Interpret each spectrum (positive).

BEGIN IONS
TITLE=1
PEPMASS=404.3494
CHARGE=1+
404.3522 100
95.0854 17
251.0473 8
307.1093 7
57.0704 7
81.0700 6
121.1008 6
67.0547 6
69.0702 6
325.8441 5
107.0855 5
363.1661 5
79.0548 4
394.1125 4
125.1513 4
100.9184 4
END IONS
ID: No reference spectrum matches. Formula: undetermined. Fragments with one fitting formula: 121.1008 C9H13+, 107.0855 C8H11+, 95.0854 C7H11+, 81.0700 C6H9+, 79.0548 C6H7+, 69.0702 C5H9+, 67.0547 C5H7+, 57.0704 C4H9+. Observed at 8.0 min.

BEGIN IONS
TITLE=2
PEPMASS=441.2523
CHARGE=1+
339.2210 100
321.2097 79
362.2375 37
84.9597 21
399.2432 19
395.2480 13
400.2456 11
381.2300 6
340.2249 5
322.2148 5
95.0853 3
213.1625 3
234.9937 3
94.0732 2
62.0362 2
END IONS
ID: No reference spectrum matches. Candidate ion formulas, none certain: C21H37N4O4S+ (score 0.16, explains 74%). Precursor loses C2H2O to 399.2432, CH2O2 to 395.2480. Observed at 8.0 min.

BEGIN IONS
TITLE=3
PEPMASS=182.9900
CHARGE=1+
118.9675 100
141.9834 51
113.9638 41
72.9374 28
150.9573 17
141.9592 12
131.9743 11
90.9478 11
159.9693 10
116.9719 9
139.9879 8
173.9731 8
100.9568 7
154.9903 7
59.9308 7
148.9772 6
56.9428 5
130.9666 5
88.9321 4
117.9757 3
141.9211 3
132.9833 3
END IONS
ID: Likely inorganic or metal-containing ion. Estimated probability 0.80. Observed at 8.0 min.

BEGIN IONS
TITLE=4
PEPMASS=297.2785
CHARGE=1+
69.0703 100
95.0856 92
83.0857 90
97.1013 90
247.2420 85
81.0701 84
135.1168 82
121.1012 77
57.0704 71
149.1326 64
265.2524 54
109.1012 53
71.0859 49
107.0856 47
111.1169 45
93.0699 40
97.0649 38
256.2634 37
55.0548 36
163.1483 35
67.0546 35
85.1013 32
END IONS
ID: Tentatively the lipid FA 18:1 methyl ester (C19H36O2, [M+H]+). Estimated probability 0.65. Observed at 8.0 min.
Peaks:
- 55.0548 = C4H7+
- 57.0704 = C4H9+
- 67.0546 = C5H7+
- 69.0703 = C5H9+
- 71.0859 = C5H11+
- 81.0701 = C6H9+
- 83.0857 = C6H11+
- 85.1013 = C6H13+
- 93.0699 = C7H9+
- 95.0856 = C7H11+
- 97.0649 = C6H9O+
- 97.1013 = C7H13+
- 107.0856 = C8H11+
- 109.1012 = C8H13+
- 111.1169 = C8H15+
- 121.1012 = C9H13+
- 135.1168 = C10H15+
- 149.1326 = C11H17+
- 163.1483 = C12H19+
- 247.2420 = C18H31+ loss of CH6O2
- 265.2524 = C18H33O+ loss of CH4O

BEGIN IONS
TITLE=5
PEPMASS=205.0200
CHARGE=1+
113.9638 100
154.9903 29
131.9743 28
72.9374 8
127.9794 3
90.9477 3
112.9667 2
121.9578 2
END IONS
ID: Likely inorganic or metal-containing ion. Estimated probability 0.80. Observed at 8.0 min.

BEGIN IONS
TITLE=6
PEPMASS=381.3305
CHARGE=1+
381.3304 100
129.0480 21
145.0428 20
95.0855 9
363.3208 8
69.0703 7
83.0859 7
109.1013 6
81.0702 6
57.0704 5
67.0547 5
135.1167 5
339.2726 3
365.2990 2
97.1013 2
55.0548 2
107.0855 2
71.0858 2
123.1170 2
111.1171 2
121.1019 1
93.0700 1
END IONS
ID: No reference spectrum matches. Formula: undetermined. Precursor loses H2O to 363.3208. Fragments with one fitting formula: 135.1167 C10H15+, 123.1170 C9H15+, 121.1019 C9H13+, 111.1171 C8H15+, 109.1013 C8H13+, 107.0855 C8H11+, 97.1013 C7H13+, 95.0855 C7H11+, 93.0700 C7H9+, 83.0859 C6H11+, 81.0702 C6H9+, 71.0858 C5H11+, 69.0703 C5H9+, 67.0547 C5H7+, 57.0704 C4H9+, 55.0548 C4H7+. Observed at 8.0 min.

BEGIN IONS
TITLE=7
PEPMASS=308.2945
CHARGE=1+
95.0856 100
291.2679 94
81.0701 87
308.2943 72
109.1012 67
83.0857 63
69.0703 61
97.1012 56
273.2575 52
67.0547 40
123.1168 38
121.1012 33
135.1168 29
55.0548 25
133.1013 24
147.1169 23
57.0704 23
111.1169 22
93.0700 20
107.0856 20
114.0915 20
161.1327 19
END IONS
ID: Ion C20H38NO+, likely [M+H]+ of C20H37NO; structure open. Estimated probability 0.75. Observed at 8.0 min.
Peaks:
- 55.0548 = C4H7+
- 57.0704 = C4H9+
- 67.0547 = C5H7+
- 69.0703 = C5H9+
- 81.0701 = C6H9+
- 83.0857 = C6H11+
- 93.0700 = C7H9+
- 95.0856 = C7H11+
- 97.1012 = C7H13+
- 107.0856 = C8H11+
- 109.1012 = C8H13+
- 111.1169 = C8H15+
- 114.0915 = C6H12NO+
- 121.1012 = C9H13+
- 123.1168 = C9H15+
- 133.1013 = C10H13+
- 135.1168 = C10H15+
- 147.1169 = C11H15+
- 161.1327 = C12H17+
- 273.2575 = C20H33+ loss of H2O + NH3
- 291.2679 = C20H35O+ loss of NH3
- 308.2943 = precursor

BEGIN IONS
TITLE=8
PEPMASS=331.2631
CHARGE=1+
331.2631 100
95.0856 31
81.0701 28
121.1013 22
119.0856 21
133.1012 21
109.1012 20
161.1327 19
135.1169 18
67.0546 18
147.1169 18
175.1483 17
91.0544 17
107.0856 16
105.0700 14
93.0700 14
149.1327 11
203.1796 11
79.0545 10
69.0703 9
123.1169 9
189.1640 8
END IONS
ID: Tentatively the lipid FA 22:4;O (C22H36O3, [M+H-H2O]+). Estimated probability 0.84. Observed at 8.0 min.
Peaks:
- 67.0546 = C5H7+
- 69.0703 = C5H9+
- 79.0545 = C6H7+
- 81.0701 = C6H9+
- 91.0544 = C7H7+
- 93.0700 = C7H9+
- 95.0856 = C7H11+
- 105.0700 = C8H9+
- 107.0856 = C8H11+
- 109.1012 = C8H13+
- 119.0856 = C9H11+
- 121.1013 = C9H13+
- 123.1169 = C9H15+
- 133.1012 = C10H13+
- 135.1169 = C10H15+
- 147.1169 = C11H15+
- 149.1327 = C11H17+
- 161.1327 = C12H17+
- 175.1483 = C13H19+
- 189.1640 = C14H21+
- 203.1796 = C15H23+
- 331.2631 = precursor

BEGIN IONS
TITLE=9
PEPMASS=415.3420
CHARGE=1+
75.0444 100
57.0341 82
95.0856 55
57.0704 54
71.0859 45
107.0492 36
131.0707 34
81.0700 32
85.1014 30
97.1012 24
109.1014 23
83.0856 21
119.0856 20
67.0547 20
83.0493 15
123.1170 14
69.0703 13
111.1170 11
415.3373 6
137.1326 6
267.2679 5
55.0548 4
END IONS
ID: Ion C24H47O5+, likely [M+H]+ of C24H46O5; structure open. Estimated probability 0.81. Observed at 8.0 min.
Structure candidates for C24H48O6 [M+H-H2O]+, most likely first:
- 3-(2,3-Dihydroxypropoxy)-2-hydroxypropyl stearate, CCCCCCCCCCCCCCCCCC(=O)OCC(O)COCC(O)CO, p=0.11
- [2-(2,3-dihydroxypropoxy)-3-hydroxypropyl] octadecanoate, CCCCCCCCCCCCCCCCCC(=O)OCC(CO)OCC(O)CO, p=0.03
- not listed, p=0.86
Peaks:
- 55.0548 = C4H7+
- 57.0341 = C3H5O+
- 57.0704 = C4H9+
- 67.0547 = C5H7+
- 69.0703 = C5H9+
- 71.0859 = C5H11+
- 75.0444 = C3H7O2+
- 81.0700 = C6H9+
- 83.0493 = C5H7O+
- 83.0856 = C6H11+
- 85.1014 = C6H13+
- 95.0856 = C7H11+
- 97.1012 = C7H13+
- 107.0492 = C7H7O+
- 109.1014 = C8H13+
- 111.1170 = C8H15+
- 119.0856 = C9H11+
- 123.1170 = C9H15+
- 131.0707 = C6H11O3+
- 137.1326 = C10H17+
- 267.2679 = C18H35O+
- 415.3373 = precursor

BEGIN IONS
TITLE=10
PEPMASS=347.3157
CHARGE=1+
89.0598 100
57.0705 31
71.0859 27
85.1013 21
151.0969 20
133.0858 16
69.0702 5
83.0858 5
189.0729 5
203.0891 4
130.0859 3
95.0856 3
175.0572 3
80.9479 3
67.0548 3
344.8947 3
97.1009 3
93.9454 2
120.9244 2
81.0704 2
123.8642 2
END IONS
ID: [M+H]+ of C20H42O4; a weak lead is 2-[2-(2-tetradecoxyethoxy)ethoxy]ethanol, CCCCCCCCCCCCCCOCCOCCOCCO or something close to it. Class: Organooxygen compounds. Estimated probability 0.54. Observed at 8.0 min.
Structure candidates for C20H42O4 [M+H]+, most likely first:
- 2-[2-(2-tetradecoxyethoxy)ethoxy]ethanol, CCCCCCCCCCCCCCOCCOCCOCCO, p=0.54
- not listed, p=0.46
Peaks:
- 57.0705 = C4H9+
- 69.0702 = C5H9+
- 71.0859 = C5H11+
- 83.0858 = C6H11+
- 85.1013 = C6H13+
- 151.0969 = C6H15O4+

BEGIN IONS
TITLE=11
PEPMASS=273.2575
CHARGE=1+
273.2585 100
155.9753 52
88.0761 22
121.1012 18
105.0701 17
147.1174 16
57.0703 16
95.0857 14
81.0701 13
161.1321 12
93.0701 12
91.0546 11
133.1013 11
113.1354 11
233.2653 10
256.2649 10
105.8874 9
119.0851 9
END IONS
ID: Ion C20H33+, likely [M+H-H2O]+ of C20H34O; structure open. This scan alone may not settle the call. Estimated probability 0.74. Observed at 8.0 min.
Structure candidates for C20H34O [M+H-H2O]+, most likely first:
- icosa-7,9,11,14-tetraen-6-ol, CCCCCC=CCC=CC=CC=CC(O)CCCCC, p=0.09
- icosa-6,8,11,14-tetraen-5-ol, CCCCCC=CCC=CCC=CC=CC(O)CCCC, p=0.05
- icosa-6,10,12,15-tetraen-9-ol, CCCCC=CCC=CC=CC(O)CC=CCCCCC, p=0.04
- not listed, p=0.82
Peaks:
- 57.0703 = C4H9+
- 81.0701 = C6H9+
- 91.0546 = C7H7+
- 93.0701 = C7H9+
- 95.0857 = C7H11+
- 105.0701 = C8H9+
- 119.0851 = C9H11+
- 121.1012 = C9H13+
- 133.1013 = C10H13+
- 147.1174 = C11H15+
- 161.1321 = C12H17+
- 273.2585 = precursor

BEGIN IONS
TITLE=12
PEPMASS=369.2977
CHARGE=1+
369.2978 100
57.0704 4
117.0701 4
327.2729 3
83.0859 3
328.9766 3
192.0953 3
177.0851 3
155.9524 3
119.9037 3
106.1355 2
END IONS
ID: Ion formula C20H42NaO4+; adduct and structure open. Another ion of the same compound would help confirm this. Observed at 8.0 min.

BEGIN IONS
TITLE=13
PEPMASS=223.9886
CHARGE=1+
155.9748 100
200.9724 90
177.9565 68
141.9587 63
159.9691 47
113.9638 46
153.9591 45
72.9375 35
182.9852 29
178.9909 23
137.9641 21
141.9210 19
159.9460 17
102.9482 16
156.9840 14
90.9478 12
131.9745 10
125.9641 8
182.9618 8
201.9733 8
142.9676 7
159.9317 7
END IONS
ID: Likely inorganic or metal-containing ion. Estimated probability 0.80. Observed at 8.0 min.

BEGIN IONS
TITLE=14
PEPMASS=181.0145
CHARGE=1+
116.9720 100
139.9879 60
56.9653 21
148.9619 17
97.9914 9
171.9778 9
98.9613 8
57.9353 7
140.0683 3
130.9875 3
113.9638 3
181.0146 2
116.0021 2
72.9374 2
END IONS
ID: Likely inorganic or metal-containing ion. Estimated probability 0.80. Observed at 8.0 min.

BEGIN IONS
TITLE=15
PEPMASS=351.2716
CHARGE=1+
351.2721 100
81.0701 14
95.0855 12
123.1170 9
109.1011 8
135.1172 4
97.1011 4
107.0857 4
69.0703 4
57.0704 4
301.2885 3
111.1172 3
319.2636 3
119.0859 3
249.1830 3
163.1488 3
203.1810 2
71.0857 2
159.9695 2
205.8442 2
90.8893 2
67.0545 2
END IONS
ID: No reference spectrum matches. Formula: undetermined. Fragments with one fitting formula: 163.1488 C12H19+, 135.1172 C10H15+, 123.1170 C9H15+, 119.0859 C9H11+, 111.1172 C8H15+, 109.1011 C8H13+, 107.0857 C8H11+, 97.1011 C7H13+, 95.0855 C7H11+, 81.0701 C6H9+, 71.0857 C5H11+, 69.0703 C5H9+, 67.0545 C5H7+, 57.0704 C4H9+. Observed at 8.0 min.

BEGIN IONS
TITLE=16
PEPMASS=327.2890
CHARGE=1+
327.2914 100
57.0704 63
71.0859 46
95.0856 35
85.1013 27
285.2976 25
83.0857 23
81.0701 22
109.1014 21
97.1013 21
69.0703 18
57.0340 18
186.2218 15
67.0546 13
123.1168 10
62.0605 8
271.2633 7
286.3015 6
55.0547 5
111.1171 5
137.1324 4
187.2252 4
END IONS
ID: Tentatively the lipid MG 17:0 (C20H40O4, [M+H-H2O]+). Estimated probability 0.66. Observed at 8.0 min.
Peaks:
- 55.0547 = C4H7+
- 57.0340 = C3H5O+
- 57.0704 = C4H9+
- 67.0546 = C5H7+
- 69.0703 = C5H9+
- 71.0859 = C5H11+
- 81.0701 = C6H9+
- 83.0857 = C6H11+
- 85.1013 = C6H13+
- 95.0856 = C7H11+
- 97.1013 = C7H13+
- 109.1014 = C8H13+
- 111.1171 = C8H15+
- 123.1168 = C9H15+
- 137.1324 = C10H17+
- 271.2633 = C17H35O2+ loss of C3H4O
- 327.2914 = precursor

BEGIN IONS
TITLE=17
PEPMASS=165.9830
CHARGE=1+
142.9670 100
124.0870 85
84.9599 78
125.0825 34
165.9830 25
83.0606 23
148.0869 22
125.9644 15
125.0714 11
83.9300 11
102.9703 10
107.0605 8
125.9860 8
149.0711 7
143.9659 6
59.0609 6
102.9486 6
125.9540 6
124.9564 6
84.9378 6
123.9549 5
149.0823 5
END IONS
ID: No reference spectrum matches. Formula: undetermined. Observed at 8.0 min.

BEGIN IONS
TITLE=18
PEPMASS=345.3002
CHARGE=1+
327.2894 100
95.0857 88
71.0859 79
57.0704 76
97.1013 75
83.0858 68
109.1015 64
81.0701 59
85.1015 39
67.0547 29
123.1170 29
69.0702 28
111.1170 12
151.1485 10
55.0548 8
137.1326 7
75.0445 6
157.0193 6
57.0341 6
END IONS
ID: Probably MG 17:0, C20H40O4, as [M+H]+. Estimated probability 0.77. Observed at 8.1 min.
Peaks:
- 55.0548 = C4H7+
- 57.0341 = C3H5O+
- 57.0704 = C4H9+
- 67.0547 = C5H7+
- 69.0702 = C5H9+
- 71.0859 = C5H11+
- 75.0445 = C3H7O2+
- 81.0701 = C6H9+
- 83.0858 = C6H11+
- 85.1015 = C6H13+
- 95.0857 = C7H11+
- 97.1013 = C7H13+
- 109.1015 = C8H13+
- 111.1170 = C8H15+
- 123.1170 = C9H15+
- 137.1326 = C10H17+
- 151.1485 = C11H19+
- 327.2894 = C20H39O3+ loss of H2O

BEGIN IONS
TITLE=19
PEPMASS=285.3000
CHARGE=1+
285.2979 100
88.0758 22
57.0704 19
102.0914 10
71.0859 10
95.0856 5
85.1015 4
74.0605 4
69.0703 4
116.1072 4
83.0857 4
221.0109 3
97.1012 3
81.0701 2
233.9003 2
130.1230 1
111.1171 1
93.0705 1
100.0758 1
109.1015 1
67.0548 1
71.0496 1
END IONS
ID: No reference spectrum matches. Formula: undetermined. Fragments with one fitting formula: 85.1015 C6H13+, 83.0857 C6H11+, 81.0701 C6H9+, 74.0605 C3H8NO+, 71.0859 C5H11+, 71.0496 C4H7O+, 69.0703 C5H9+, 67.0548 C5H7+, 57.0704 C4H9+. Observed at 8.1 min.

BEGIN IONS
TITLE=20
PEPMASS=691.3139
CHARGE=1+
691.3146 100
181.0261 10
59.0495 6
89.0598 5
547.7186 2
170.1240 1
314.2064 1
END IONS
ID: Ion C34H54NaO9P2+, likely [M+Na]+ of C34H54O9P2; structure open. Another ion of the same compound would help confirm this. Estimated probability 0.79. Observed at 8.1 min.
Peaks:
- 59.0495 = C3H7O+
- 691.3146 = precursor

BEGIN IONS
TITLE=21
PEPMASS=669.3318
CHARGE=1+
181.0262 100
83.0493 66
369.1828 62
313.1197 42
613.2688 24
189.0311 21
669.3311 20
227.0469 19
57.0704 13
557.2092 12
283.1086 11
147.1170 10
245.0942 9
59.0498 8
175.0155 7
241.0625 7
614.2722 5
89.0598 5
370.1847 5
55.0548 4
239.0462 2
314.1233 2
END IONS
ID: Ion C34H55O9P2+, likely [M+H]+ of C34H54O9P2; structure open. Estimated probability 0.84. Observed at 8.1 min.
Structure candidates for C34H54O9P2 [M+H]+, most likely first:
- COP(=O)(OCC1(CO)COP(=O)(Oc2ccc(C(C)(C)C)cc2C(C)(C)C)OC1)Oc1ccc(C(C)(C)C)cc1C(C)(C)C (in silico), p=0.19
- not listed, p=0.81
Peaks:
- 55.0548 = C4H7+
- 57.0704 = C4H9+
- 59.0498 = C3H7O+
- 83.0493 = C5H7O+
- 147.1170 = C11H15+
- 175.0155 = C6H8O4P+
- 181.0262 = C5H10O5P+
- 189.0311 = C7H10O4P+
- 227.0469 = C10H12O4P+
- 241.0625 = C11H14O4P+
- 245.0942 = C11H18O4P+
- 283.1086 = C14H20O4P+
- 313.1197 = C15H22O5P+
- 369.1828 = C19H30O5P+
- 613.2688 = C30H47O9P2+ loss of C4H8
- 669.3311 = precursor

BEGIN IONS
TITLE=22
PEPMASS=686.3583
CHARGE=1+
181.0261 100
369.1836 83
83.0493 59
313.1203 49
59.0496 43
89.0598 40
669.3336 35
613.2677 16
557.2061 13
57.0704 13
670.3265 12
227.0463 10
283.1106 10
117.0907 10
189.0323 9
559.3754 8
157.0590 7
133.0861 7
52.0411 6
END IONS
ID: Ion C34H58NO9P2+, likely [M+NH4]+ of C34H54O9P2; structure open. Estimated probability 0.76. Observed at 8.1 min.
Peaks:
- 57.0704 = C4H9+
- 59.0496 = C3H7O+
- 83.0493 = C5H7O+
- 117.0907 = C6H13O2+
- 181.0261 = C5H10O5P+
- 227.0463 = C10H12O4P+
- 283.1106 = C14H20O4P+
- 313.1203 = C15H22O5P+
- 369.1836 = C19H30O5P+
- 557.2061 = C26H39O9P2+
- 613.2677 = C30H47O9P2+ loss of C4H11N
- 669.3336 = C34H55O9P2+ loss of NH3
- 670.3265 = C33H54NO9P2+ loss of CH4

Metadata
Sample origin: Mus musculus
Instrument: Q Exactive
Treatment: sleep deprivation
Strain: C57BL/6N
Material: serum
Method: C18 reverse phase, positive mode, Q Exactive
Extract: methanol-water (4:1)
Project: ONR Primary - plasma
